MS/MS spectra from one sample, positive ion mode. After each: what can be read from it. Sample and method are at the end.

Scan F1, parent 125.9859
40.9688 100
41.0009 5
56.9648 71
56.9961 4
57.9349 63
Likely inorganic or metal-containing ion. Estimated probability 0.80. Retention 1.9 min.

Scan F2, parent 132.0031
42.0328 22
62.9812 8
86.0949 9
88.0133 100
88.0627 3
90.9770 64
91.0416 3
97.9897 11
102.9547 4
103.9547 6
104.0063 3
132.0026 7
Likely salt cluster ion: C3H4NO2Na2+. A better scan would help confirm this. Estimated probability 0.94. Retention 1.9 min.

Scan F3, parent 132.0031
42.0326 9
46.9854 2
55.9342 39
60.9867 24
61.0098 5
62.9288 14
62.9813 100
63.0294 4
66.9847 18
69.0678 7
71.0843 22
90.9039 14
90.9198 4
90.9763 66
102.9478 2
Likely inorganic or metal-containing ion. Estimated probability 0.80. Retention 1.9 min.

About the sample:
Species: Thapsia garganica
Preparation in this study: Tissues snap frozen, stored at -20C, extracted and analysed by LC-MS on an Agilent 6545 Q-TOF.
Title: Thapsia Chemical Defense
Keywords: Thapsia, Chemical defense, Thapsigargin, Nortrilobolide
